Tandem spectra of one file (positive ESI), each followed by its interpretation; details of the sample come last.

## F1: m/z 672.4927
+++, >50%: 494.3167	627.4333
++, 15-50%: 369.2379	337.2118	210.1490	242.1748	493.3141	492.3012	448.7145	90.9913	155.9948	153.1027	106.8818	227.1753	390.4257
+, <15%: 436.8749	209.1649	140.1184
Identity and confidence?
Precursor loses C2H7N to 627.4333. Fragments with one fitting formula: 153.1027 C8H13N2O+, 140.1184 C7H14N3+. It comes off at 12.4 min.

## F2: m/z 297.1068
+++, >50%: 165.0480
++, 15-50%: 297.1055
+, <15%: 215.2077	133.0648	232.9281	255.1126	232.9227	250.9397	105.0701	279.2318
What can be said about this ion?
Tentative formulas, best first: C17H17N2OS+ (44% of fragment height). It comes off at 12.5 min.

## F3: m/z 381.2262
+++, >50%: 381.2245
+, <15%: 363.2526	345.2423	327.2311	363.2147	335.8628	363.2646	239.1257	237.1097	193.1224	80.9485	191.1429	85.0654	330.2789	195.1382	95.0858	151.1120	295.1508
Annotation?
Precursor loses H2O to 363.2147. Fragments with one fitting formula: 151.1120 C10H15O+, 95.0858 C7H11+, 85.0654 C5H9O+. It comes off at 12.5 min.

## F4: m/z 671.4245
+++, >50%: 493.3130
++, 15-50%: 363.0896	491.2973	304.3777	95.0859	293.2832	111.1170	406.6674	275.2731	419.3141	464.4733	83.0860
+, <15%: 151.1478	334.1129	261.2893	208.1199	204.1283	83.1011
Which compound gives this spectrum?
Fragments with one fitting formula: 151.1478 C11H19+, 111.1170 C8H15+, 95.0859 C7H11+, 83.0860 C6H11+. It comes off at 12.5 min.

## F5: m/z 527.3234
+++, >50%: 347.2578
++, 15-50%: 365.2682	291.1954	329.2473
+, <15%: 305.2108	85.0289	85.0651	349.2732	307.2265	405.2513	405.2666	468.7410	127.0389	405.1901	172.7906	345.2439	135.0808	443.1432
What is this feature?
Tentative composition C28H47O9+. (p = 0.57). It comes off at 12.5 min.
Peak formulas, by exact mass: 365.2682 C22H37O4+ loss of C6H10O5; 349.2732 C22H37O3+ loss of C6H10O6; 347.2578 C22H35O3+ loss of C6H12O6; 345.2439 C22H33O3+ loss of C6H14O6; 329.2473 C22H33O2+ loss of C6H14O7; 307.2265 C19H31O3+; 305.2108 C19H29O3+; 291.1954 C18H27O3+; 135.0808 C9H11O+; 127.0389 C6H7O3+; 85.0651 C5H9O+; 85.0289 C4H5O2+

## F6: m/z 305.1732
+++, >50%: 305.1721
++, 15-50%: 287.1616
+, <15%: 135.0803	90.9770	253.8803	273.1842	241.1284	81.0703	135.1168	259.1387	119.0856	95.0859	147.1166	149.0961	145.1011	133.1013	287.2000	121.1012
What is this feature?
Tentative composition C16H26NaO4+. (p = 0.59). It comes off at 12.5 min.
Peak formulas, by exact mass: 305.1721 C16H26NaO4+ precursor; 287.1616 C16H24NaO3+ loss of H2O; 149.0961 C10H13O+ loss of C6H13NaO3; 147.1166 C11H15+ loss of C5H11NaO4; 145.1011 C11H13+ loss of C5H13NaO4; 135.1168 C10H15+ loss of C6H11NaO4; 135.0803 C9H11O+ loss of C7H15NaO3; 133.1013 C10H13+ loss of C6H13NaO4; 121.1012 C9H13+ loss of C7H13NaO4; 119.0856 C9H11+ loss of C7H15NaO4; 95.0859 C7H11+; 81.0703 C6H9+

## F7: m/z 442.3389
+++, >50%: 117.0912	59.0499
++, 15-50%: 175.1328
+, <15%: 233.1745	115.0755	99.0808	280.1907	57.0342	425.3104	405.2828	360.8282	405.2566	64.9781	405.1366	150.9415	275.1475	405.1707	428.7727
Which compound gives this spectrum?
Likely PPG (7), CC(O)COC(C)COC(C)COC(C)COC(C)COC(C)COC(C)CO (C21H44O8, [M+NH4]+). Class: Organooxygen compounds. (p = 0.83). It comes off at 12.5 min.
Chance of each structure for C21H44O8 [M+NH4]+: PPG (7), CC(O)COC(C)COC(C)COC(C)COC(C)COC(C)COC(C)CO, p=0.83; CC(O)COCC(C)OCC(C)OCC(C)OCC(C)OCC(C)OCC(C)O, p=0.03; not listed, p=0.14
Peak formulas, by exact mass: 425.3104 C21H45O8+ loss of NH3; 233.1745 C12H25O4+; 175.1328 C9H19O3+; 117.0912 C6H13O2+; 115.0755 C6H11O2+; 99.0808 C6H11O+; 59.0499 C3H7O+; 57.0342 C3H5O+

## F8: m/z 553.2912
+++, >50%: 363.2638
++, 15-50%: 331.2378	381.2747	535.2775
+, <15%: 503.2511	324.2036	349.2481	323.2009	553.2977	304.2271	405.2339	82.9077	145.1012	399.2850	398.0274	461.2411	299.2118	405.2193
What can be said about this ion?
Tentative formulas, best first: C29H42N2NaO7+ (88% of fragment height). It comes off at 12.6 min.

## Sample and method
Sample origin: Euploea core
Mass spectrometer: Q Exactive
Study design: Untargeted metabolomics of a gut segment (midgut, MG1) from the butterfly Euploea core.
Dataset: Euploeacore ECMG1gutsegment untargeted mzxml
